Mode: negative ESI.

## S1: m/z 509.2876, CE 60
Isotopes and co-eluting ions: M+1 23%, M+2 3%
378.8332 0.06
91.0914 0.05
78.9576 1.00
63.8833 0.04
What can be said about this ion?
Tentative composition C24H46O9P-. This ion alone may not settle the call. tR 396 s.

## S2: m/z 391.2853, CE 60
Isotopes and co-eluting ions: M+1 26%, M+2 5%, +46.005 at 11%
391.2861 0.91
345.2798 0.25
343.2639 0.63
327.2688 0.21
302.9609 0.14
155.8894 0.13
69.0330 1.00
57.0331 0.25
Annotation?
Tentative composition C24H39O4-. A better scan would help confirm this. tR 396 s.

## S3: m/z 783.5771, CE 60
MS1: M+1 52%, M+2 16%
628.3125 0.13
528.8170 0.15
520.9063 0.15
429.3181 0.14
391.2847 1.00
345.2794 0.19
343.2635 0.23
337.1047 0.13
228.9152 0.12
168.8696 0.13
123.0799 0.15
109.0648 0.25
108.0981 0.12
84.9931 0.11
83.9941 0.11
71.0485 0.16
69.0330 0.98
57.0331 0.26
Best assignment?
Tentative composition C48H79O8-. This ion alone may not settle the call. tR 398 s.

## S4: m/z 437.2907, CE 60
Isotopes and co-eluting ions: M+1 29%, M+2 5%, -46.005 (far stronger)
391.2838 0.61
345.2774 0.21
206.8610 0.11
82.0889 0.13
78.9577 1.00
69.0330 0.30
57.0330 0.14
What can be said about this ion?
The ion is C25H41O6-. This ion alone may not settle the call. Some main peaks are unassigned, so the spectrum may be mixed. tR 398 s.

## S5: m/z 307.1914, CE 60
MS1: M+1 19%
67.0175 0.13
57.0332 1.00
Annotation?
Tentative composition C18H27O4-. This ion alone may not settle the call. tR 399 s.

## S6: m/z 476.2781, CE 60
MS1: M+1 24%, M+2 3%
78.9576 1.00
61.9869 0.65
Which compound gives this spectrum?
Tentative composition C23H43NO7P-. tR 400 s.

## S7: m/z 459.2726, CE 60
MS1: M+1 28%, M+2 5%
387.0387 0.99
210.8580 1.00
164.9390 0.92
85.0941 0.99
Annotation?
Tentative composition C25H40NaO6-. This ion alone may not settle the call. Some main peaks are unassigned, so the spectrum may be mixed. tR 401 s.

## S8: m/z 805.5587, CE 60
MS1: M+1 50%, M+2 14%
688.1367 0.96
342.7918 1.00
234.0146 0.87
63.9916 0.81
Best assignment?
Tentative composition C48H78NaO8-. This ion alone may not settle the call. Some main peaks are unassigned, so the spectrum may be mixed. tR 401 s.

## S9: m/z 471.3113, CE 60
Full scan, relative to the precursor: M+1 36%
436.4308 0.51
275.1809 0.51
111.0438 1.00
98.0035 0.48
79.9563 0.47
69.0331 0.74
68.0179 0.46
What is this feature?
Tentative composition C29H43O5-. A better scan would help confirm this. Some main peaks are unassigned, so the spectrum may be mixed. tR 403 s.

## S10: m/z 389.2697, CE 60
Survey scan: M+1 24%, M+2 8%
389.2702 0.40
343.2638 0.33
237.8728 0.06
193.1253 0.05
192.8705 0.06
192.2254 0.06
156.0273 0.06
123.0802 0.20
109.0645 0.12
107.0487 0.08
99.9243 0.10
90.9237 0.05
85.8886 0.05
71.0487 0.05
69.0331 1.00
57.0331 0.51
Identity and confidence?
The ion is C24H37O4-. tR 403 s.

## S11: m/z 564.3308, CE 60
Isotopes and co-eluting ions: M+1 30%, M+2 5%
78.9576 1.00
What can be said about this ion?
Tentative composition C27H51NO9P-. A better scan would help confirm this. tR 405 s.

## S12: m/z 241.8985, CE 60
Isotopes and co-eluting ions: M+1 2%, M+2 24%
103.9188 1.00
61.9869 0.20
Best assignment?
Likely inorganic or metal-containing ion. A better scan would help confirm this. Confidence 0.77. tR 405 s.

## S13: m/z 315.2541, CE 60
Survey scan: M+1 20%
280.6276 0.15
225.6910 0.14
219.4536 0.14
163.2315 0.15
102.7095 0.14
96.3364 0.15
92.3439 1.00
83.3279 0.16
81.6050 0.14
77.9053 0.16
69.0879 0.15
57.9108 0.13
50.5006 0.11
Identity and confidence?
The ion is C18H35O4-. Some main peaks are unassigned, so the spectrum may be mixed. tR 405 s.

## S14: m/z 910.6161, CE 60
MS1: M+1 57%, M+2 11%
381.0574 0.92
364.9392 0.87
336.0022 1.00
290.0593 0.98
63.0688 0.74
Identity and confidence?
Tentative composition C50H89NO11P-. A better scan would help confirm this. tR 407 s.

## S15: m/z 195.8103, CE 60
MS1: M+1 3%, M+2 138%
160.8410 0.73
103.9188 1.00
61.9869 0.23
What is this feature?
Likely inorganic or metal-containing ion. A better scan would help confirm this. Confidence 0.78. tR 407 s.

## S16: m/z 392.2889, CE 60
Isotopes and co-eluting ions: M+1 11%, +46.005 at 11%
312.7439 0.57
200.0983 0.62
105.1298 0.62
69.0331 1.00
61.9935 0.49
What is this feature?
Tentative composition C24H39O4-. What was isolated is the M+1 isotope of that ion. tR 409 s.

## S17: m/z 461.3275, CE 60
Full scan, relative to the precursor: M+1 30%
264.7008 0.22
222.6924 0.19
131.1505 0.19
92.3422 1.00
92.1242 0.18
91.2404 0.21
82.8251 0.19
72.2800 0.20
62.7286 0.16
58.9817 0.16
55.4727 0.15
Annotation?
Tentative composition C28H45O5-. Some main peaks are unassigned, so the spectrum may be mixed. tR 409 s.

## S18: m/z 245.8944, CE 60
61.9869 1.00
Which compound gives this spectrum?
Likely inorganic or metal-containing ion. Confidence 0.65. tR 411 s.

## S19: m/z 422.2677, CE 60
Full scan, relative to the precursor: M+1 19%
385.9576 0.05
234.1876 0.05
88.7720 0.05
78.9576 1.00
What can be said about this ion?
Tentative composition C20H41NO6P-. Some main peaks are unassigned, so the spectrum may be mixed. tR 412 s.

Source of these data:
Instrument: Thermo Q Exactive Orbitrap
Sample: run type: pooled QC; duration: 2 weeks; chromatography: Reversed phase; ACQUITY UPLC HSS T3 (100 x 2.1mm, 1.8um); material: Feces
Project: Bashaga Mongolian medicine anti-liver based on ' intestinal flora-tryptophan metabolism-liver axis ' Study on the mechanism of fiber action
